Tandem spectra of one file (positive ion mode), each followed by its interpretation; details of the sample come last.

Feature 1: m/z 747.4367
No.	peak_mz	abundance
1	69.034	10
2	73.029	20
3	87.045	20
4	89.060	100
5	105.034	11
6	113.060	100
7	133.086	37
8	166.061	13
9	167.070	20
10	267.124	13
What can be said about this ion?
Ion formula probably C34H67O17+. Another ion of the same compound would help confirm this. It comes off at 385 s.
Peak assignments: 267.124 C14H19O5+; 167.070 C9H11O3+; 113.060 C6H9O2+; 105.034 C7H5O+; 89.060 C4H9O2+; 87.045 C4H7O2+; 73.029 C3H5O2+; 69.034 C4H5O+

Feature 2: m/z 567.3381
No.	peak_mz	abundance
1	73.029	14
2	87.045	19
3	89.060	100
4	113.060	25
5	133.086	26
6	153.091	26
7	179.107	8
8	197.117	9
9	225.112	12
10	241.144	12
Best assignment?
Fragments with one fitting formula: 89.060 C4H9O2+, 87.045 C4H7O2+, 73.029 C3H5O2+. Ranked ion formulas (unconfirmed): C27H51O12+ (score 0.18, explains 93%). It comes off at 387 s.

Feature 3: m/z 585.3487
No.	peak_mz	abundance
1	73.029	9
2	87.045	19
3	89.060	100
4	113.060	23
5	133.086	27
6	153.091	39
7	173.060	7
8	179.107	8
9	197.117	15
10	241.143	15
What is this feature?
Fragments with one fitting formula: 89.060 C4H9O2+, 87.045 C4H7O2+, 73.029 C3H5O2+. Ranked ion formulas (unconfirmed): C27H53O13+ (score 0.16, explains 91%). It comes off at 384 s.

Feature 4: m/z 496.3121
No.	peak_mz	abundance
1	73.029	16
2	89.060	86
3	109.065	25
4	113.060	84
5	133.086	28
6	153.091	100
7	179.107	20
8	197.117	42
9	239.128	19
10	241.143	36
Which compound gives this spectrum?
Fragments with one fitting formula: 89.060 C4H9O2+, 73.029 C3H5O2+. It comes off at 386 s.

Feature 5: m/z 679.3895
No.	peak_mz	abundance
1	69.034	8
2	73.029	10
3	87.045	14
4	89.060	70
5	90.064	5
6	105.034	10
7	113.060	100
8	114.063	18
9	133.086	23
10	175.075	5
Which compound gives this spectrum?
Fragments with one fitting formula: 89.060 C4H9O2+, 87.045 C4H7O2+, 73.029 C3H5O2+. Ranked ion formulas (unconfirmed): C33H59O14+ (score 0.15, explains 89%). It comes off at 383 s.

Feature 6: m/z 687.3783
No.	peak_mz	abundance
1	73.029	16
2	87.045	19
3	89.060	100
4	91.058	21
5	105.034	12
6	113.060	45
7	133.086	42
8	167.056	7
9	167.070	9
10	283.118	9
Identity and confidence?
Fragments with one fitting formula: 89.060 C4H9O2+, 87.045 C4H7O2+, 73.029 C3H5O2+. Ranked ion formulas (unconfirmed): C35H59O11S+ (score 0.14, explains 96%). It comes off at 385 s.

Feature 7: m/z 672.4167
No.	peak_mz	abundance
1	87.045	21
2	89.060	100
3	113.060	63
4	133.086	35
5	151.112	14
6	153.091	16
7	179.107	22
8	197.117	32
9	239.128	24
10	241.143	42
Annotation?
Ion formula probably C31H62NO14+. It comes off at 384 s.
Peak assignments: 241.143 C13H21O4+; 239.128 C13H19O4+; 197.117 C11H17O3+; 179.107 C11H15O2+; 153.091 C9H13O2+; 151.112 C10H15O+; 113.060 C6H9O2+; 89.060 C4H9O2+; 87.045 C4H7O2+

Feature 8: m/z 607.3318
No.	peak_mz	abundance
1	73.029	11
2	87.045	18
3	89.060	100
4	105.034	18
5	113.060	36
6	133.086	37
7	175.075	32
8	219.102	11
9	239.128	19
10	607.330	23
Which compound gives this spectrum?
Fragments with one fitting formula: 89.060 C4H9O2+, 87.045 C4H7O2+, 73.029 C3H5O2+. Ranked ion formulas (unconfirmed): C29H51O13+ (score 0.17, explains 94%). It comes off at 384 s.

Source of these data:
Sample origin: Theonella swinhoei
Mass spectrometer: Q Exactive
Study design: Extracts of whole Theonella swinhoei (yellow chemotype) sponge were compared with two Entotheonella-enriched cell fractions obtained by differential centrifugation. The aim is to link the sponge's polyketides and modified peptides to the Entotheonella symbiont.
Sample: strain: yellow chemotype
Dataset: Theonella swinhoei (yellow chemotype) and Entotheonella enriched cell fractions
